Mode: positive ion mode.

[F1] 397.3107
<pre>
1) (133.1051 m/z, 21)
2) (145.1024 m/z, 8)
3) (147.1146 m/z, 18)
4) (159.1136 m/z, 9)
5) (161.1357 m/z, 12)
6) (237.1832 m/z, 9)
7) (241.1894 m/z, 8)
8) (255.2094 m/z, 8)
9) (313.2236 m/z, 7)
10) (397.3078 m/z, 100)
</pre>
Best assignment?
Composition C27H41O2+; not identified further. A better scan would help confirm this. RT = 7.0 min

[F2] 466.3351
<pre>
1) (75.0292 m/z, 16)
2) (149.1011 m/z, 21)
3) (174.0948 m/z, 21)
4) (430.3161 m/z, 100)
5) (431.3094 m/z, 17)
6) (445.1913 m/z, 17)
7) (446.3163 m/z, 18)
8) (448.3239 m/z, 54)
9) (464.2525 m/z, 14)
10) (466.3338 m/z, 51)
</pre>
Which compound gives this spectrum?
Ion C27H48NO3S+, likely [M+H]+ of C27H47NO3S; structure open. RT = 7.0 min

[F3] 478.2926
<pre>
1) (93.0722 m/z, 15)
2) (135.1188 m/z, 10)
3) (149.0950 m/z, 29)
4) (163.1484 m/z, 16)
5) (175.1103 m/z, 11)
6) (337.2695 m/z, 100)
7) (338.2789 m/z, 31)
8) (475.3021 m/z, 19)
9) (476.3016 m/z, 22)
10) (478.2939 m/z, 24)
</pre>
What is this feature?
Composition C23H45NO7P+; not identified further. RT = 7.0 min

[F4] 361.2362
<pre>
1) (95.0859 m/z, 6) "C7H11+"
2) (137.0590 m/z, 100) "C8H9O2+"
3) (161.1299 m/z, 4)
4) (203.1132 m/z, 4)
5) (219.1709 m/z, 7)
6) (283.1306 m/z, 5)
7) (311.1562 m/z, 5)
8) (340.1547 m/z, 6)
9) (359.2209 m/z, 15)
10) (361.2386 m/z, 12) "C22H33O4+ precursor"
</pre>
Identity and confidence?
Ion C22H33O4+, likely [M+H]+ of C22H32O4; structure open. RT = 7.0 min

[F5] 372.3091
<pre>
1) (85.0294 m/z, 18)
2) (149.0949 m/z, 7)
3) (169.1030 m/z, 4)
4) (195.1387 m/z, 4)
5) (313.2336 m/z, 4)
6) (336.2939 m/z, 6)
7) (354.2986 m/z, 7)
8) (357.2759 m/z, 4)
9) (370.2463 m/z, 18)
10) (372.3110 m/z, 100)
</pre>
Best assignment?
Composition C21H42NO4+; not identified further. A better scan would help confirm this. RT = 7.0 min

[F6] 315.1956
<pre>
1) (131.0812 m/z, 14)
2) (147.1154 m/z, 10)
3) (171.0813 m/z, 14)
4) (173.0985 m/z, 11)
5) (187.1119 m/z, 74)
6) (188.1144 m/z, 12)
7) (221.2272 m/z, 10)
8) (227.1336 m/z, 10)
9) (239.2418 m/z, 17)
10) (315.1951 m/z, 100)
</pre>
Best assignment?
Tentatively CC(C)c1ccc2c(c1)C(=O)CC1C(C)(C(=O)O)CCCC21C or a related isomer (C20H26O3, [M+H]+). RT = 7.1 min

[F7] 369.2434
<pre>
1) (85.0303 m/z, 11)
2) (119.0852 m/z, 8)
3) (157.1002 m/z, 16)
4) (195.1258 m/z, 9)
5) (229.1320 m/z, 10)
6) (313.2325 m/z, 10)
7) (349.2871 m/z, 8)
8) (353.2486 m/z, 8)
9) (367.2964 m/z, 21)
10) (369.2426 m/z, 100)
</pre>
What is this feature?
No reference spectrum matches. Formula: undetermined. Low-mass fragments fit 119.0852 C9H11+. RT = 7.1 min

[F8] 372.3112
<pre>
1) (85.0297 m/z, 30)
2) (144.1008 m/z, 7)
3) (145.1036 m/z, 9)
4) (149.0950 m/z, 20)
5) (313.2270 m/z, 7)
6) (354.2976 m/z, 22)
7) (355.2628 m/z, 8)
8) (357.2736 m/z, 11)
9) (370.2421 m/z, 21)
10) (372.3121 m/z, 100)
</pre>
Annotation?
Composition C21H42NO4+; not identified further. A better scan would help confirm this. RT = 7.1 min

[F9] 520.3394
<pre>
1) (104.1086 m/z, 3)
2) (124.9988 m/z, 7)
3) (184.0733 m/z, 100) "C5H15NO4P+"
4) (185.0735 m/z, 7)
5) (381.2311 m/z, 2)
6) (517.3450 m/z, 10)
7) (517.3828 m/z, 5)
8) (518.3197 m/z, 6)
9) (518.3798 m/z, 3)
10) (520.3411 m/z, 52) "C26H51NO7P+ precursor"
</pre>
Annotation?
A weak lead: LPC 18:2, C26H50NO7P, [M+H]+. A better scan would help confirm this. RT = 7.1 min

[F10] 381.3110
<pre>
1) (139.0849 m/z, 5)
2) (167.0816 m/z, 61) "C8H11N2O2+"
3) (168.0877 m/z, 11)
4) (363.2370 m/z, 5)
5) (363.2996 m/z, 51) "C22H39N2O2+ loss of H2O"
6) (364.2519 m/z, 5)
7) (364.3054 m/z, 13)
8) (379.2504 m/z, 6)
9) (379.2796 m/z, 4)
10) (381.3106 m/z, 100) "C22H41N2O3+ precursor"
</pre>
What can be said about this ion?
Best ion formula, uncertain: C22H41N2O3+. RT = 7.1 min

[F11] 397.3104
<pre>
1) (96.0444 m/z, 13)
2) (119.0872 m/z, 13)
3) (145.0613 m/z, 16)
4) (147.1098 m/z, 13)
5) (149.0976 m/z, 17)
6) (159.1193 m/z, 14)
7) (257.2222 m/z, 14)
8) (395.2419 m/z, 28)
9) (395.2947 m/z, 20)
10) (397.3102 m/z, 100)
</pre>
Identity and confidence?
Best ion formula, uncertain: C27H41O2+. A better scan would help confirm this. RT = 7.1 min

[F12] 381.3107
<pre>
1) (84.0814 m/z, 6) "C5H10N+"
2) (131.0852 m/z, 5) "C10H11+"
3) (167.0811 m/z, 45) "C8H11N2O2+"
4) (350.6757 m/z, 4)
5) (363.2427 m/z, 5)
6) (363.3000 m/z, 88) "C22H39N2O2+ loss of H2O"
7) (364.2595 m/z, 5)
8) (364.3024 m/z, 12)
9) (365.3228 m/z, 6)
10) (381.3122 m/z, 100) "C22H41N2O3+ precursor"
</pre>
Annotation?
Best ion formula, uncertain: C22H41N2O3+. RT = 7.1 min

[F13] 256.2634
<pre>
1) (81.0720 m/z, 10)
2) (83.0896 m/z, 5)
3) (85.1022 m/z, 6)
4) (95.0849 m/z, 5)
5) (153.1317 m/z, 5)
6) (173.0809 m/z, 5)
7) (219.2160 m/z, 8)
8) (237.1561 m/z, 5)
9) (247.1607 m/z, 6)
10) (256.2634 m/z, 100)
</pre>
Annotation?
Best ion formula, uncertain: C16H34NO+. This spectrum alone may not be enough to confirm it. RT = 7.1 min

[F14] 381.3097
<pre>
1) (131.0859 m/z, 5) "C10H11+"
2) (167.0819 m/z, 58) "C8H11N2O2+"
3) (311.2301 m/z, 5)
4) (360.2294 m/z, 7)
5) (363.2382 m/z, 7)
6) (363.3019 m/z, 53) "C22H39N2O2+ loss of H2O"
7) (364.3037 m/z, 13)
8) (379.2379 m/z, 10)
9) (379.2815 m/z, 5)
10) (381.3112 m/z, 100) "C22H41N2O3+ precursor"
</pre>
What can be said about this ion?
Best ion formula, uncertain: C22H41N2O3+. RT = 7.1 min

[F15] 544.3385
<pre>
1) (125.0008 m/z, 6) "C2H6O4P+"
2) (184.0734 m/z, 100) "C5H15NO4P+"
3) (185.0750 m/z, 8)
4) (229.1565 m/z, 2)
5) (292.1905 m/z, 2)
6) (474.2083 m/z, 2)
7) (498.4985 m/z, 2)
8) (541.3356 m/z, 2)
9) (542.3120 m/z, 4)
10) (544.3384 m/z, 43) "C28H51NO7P+ precursor"
</pre>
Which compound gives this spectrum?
A weak lead: LPC 20:4, C28H50NO7P, [M+H]+. A better scan would help confirm this. RT = 7.1 min

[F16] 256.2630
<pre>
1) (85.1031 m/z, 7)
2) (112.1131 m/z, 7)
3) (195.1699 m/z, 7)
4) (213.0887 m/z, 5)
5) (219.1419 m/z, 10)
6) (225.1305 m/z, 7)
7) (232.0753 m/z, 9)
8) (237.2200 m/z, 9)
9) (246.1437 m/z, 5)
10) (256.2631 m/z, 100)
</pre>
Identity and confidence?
Best ion formula, uncertain: C16H34NO+. Possibly formed in the source. RT = 7.1 min

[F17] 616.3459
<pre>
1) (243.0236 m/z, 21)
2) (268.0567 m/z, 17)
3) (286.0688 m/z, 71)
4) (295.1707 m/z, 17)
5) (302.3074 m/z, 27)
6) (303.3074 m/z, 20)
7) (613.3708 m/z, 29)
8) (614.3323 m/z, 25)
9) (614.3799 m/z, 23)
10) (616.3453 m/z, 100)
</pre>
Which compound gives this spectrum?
Best ion formula, uncertain: C27H55NO12P+. A better scan would help confirm this. RT = 7.1 min

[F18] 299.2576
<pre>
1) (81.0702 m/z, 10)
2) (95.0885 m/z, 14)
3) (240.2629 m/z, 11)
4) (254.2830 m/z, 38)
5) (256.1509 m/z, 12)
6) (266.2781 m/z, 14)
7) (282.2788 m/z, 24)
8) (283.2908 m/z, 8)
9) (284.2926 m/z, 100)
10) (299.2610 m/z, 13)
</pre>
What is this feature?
Best ion formula, uncertain: C18H35O3+. Much of the strong signal is not assigned to this ion. RT = 7.1 min

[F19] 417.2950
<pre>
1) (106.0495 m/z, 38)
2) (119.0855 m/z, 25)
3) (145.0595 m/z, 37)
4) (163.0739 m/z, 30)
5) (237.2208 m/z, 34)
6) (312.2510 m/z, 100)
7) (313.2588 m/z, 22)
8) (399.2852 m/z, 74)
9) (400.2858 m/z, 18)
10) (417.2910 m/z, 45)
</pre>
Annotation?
Best ion formula, uncertain: C21H41N2O6+. RT = 7.2 min

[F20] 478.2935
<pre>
1) (104.1096 m/z, 24)
2) (149.0959 m/z, 53) "C10H13O+"
3) (184.0719 m/z, 19)
4) (223.1708 m/z, 9) "C14H23O2+"
5) (306.2746 m/z, 11)
6) (337.2734 m/z, 85) "C21H37O3+ loss of C2H8NO4P"
7) (338.2779 m/z, 11)
8) (460.2786 m/z, 20)
9) (476.3011 m/z, 15)
10) (478.2918 m/z, 100) "C23H45NO7P+ precursor"
</pre>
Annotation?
Best ion formula, uncertain: C23H45NO7P+. Class: Glycerophospholipids. RT = 7.2 min

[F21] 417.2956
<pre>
1) (106.0501 m/z, 35) "C3H8NO3+"
2) (145.0581 m/z, 48)
3) (163.0713 m/z, 36) "C5H11N2O4+"
4) (237.2213 m/z, 24) "C16H29O+ loss of C5H12N2O5"
5) (312.2517 m/z, 100) "C18H34NO3+ loss of C3H7NO3"
6) (397.3089 m/z, 22)
7) (399.2856 m/z, 78) "C21H39N2O5+ loss of H2O"
8) (415.2076 m/z, 16)
9) (415.3231 m/z, 22)
10) (417.2943 m/z, 27) "C21H41N2O6+ precursor"
</pre>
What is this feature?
Best ion formula, uncertain: C21H41N2O6+. RT = 7.2 min

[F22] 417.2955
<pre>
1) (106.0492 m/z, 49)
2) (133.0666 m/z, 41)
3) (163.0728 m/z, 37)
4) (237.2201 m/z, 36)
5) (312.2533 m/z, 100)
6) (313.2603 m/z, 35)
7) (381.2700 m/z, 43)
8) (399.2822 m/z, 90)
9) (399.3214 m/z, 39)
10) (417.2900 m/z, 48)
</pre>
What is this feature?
Best ion formula, uncertain: C21H41N2O6+. RT = 7.2 min

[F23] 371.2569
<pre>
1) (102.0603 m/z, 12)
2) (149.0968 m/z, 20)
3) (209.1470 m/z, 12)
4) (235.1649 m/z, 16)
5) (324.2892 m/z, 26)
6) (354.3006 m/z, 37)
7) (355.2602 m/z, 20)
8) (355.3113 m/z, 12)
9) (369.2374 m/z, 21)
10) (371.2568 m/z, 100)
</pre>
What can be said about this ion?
Best ion formula, uncertain: C24H35O3+. A better scan would help confirm this. RT = 7.2 min

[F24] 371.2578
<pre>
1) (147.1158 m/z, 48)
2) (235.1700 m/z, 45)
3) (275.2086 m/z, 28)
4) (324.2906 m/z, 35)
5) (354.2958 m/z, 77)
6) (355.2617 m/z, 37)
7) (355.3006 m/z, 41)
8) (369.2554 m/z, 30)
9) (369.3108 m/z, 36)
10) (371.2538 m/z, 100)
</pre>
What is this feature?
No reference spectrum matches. Formula: undetermined. RT = 7.3 min

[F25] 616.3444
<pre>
1) (188.0916 m/z, 16) "C8H14NO4+"
2) (225.0195 m/z, 7)
3) (286.0678 m/z, 42) "C8H17NO8P+"
4) (313.2732 m/z, 16) "C19H37O3+"
5) (514.2932 m/z, 7) "C26H45NO7P+ loss of CH10O5"
6) (521.2841 m/z, 6)
7) (532.3134 m/z, 9)
8) (598.3380 m/z, 16) "C27H53NO11P+ loss of H2O"
9) (613.3917 m/z, 6)
10) (616.3433 m/z, 100) "C27H55NO12P+ precursor"
</pre>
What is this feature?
Ion C27H55NO12P+, likely [M+H]+ of C27H54NO12P; structure open. A better scan would help confirm this. RT = 7.3 min

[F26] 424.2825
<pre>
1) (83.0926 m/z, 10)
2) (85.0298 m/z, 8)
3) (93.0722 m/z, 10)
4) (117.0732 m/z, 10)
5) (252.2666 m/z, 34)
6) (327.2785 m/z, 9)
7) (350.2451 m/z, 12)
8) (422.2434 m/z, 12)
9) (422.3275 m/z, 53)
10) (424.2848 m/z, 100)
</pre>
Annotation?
Best ion formula, uncertain: C20H43NO6P+. A better scan would help confirm this. RT = 7.3 min

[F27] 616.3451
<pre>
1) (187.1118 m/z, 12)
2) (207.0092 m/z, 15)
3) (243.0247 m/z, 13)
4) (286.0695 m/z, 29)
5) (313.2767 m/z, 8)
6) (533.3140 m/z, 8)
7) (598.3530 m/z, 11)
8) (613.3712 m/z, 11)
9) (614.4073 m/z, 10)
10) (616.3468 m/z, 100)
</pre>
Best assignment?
Composition C27H55NO12P+; not identified further. A better scan would help confirm this. RT = 7.3 min

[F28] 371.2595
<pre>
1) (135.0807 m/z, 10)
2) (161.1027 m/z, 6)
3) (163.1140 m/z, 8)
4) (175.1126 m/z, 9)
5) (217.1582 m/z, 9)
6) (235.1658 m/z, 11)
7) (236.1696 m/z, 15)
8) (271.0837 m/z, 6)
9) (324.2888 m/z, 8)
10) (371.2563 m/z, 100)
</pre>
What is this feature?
Composition C24H35O3+; not identified further. A better scan would help confirm this. RT = 7.3 min

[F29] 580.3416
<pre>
1) (76.0238 m/z, 7)
2) (81.0716 m/z, 11)
3) (130.0506 m/z, 5) "C5H8NO3+"
4) (149.1346 m/z, 7)
5) (162.0220 m/z, 16) "C5H8NO3S+"
6) (179.0491 m/z, 56)
7) (233.0616 m/z, 11) "C11H11N3OS+•"
8) (308.0900 m/z, 41) "C10H18N3O6S+"
9) (451.2976 m/z, 10)
10) (580.3412 m/z, 100) "C30H50N3O6S+ precursor"
</pre>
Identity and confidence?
Tentatively CC(C)=CCCC(C)=CCCC(C)=CCCC(C)=CCSCC(NC(=O)CCC(N)C(=O)O)C(=O)NCC(=O)O or a related isomer (C30H49N3O6S, [M+H]+). Class: Carboxylic acids and derivatives. RT = 7.3 min.
Ranked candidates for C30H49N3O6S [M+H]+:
- CC(C)=CCCC(C)=CCCC(C)=CCCC(C)=CCSCC(NC(=O)CCC(N)C(=O)O)C(=O)NCC(=O)O, p=63%
- CC(C)=CCCC(C)=CCCC(C)=CCCC(C)=CCNC(CCC(=O)NC(CS)C(=O)NCC(=O)O)C(=O)O, p=9%
- none of these, p=28%

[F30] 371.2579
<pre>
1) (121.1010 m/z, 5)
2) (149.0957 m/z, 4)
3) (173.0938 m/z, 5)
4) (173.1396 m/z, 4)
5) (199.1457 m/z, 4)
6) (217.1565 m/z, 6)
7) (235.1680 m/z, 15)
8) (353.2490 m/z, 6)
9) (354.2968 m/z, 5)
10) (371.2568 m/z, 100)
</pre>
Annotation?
Composition C24H35O3+; not identified further. RT = 7.3 min

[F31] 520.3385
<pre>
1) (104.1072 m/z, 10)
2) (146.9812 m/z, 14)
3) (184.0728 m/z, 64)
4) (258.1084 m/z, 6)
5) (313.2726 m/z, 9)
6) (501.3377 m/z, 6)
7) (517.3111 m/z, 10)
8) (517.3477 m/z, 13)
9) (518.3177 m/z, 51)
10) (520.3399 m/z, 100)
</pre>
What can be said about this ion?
A weak lead: LPC 18:2, C26H50NO7P, [M+H]+. RT = 7.3 min

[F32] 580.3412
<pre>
1) (76.0235 m/z, 12)
2) (81.0716 m/z, 15)
3) (109.1022 m/z, 10) "C8H13+"
4) (137.1337 m/z, 8)
5) (162.0201 m/z, 24)
6) (179.0480 m/z, 54)
7) (233.0593 m/z, 17)
8) (308.0906 m/z, 25)
9) (451.3009 m/z, 12) "C25H43N2O3S+ loss of C5H7NO3"
10) (580.3425 m/z, 100) "C30H50N3O6S+ precursor"
</pre>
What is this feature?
Best ion formula, uncertain: C30H50N3O6S+. A better scan would help confirm this. RT = 7.4 min.
Ranked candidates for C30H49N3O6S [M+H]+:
- CC(C)=CCCC(C)=CCCC(C)=CCCC(C)=CCNC(CCC(=O)NC(CS)C(=O)NCC(=O)O)C(=O)O, p=24%
- CC(C)=CCCC(C)=CCCC(C)=CCCC(C)=CCSCC(NC(=O)CCC(N)C(=O)O)C(=O)NCC(=O)O, p=17%
- none of these, p=59%

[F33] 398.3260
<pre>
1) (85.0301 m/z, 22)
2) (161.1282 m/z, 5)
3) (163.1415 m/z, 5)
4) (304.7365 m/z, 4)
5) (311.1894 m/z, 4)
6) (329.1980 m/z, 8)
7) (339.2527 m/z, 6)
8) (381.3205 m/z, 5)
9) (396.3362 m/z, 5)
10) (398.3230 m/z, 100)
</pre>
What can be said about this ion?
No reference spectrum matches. Formula: undetermined. Losses from the precursor: C3H9N to 339.2527. RT = 7.4 min

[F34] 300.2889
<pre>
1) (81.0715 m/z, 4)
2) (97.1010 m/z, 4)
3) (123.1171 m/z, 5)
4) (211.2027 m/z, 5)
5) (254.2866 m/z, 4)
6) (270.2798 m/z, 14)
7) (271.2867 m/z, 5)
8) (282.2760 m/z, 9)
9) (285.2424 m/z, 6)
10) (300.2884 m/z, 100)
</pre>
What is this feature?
Composition C18H38NO2+; not identified further. RT = 7.4 min

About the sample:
Sample origin: Mus musculus
MS platform: maXis
Preparation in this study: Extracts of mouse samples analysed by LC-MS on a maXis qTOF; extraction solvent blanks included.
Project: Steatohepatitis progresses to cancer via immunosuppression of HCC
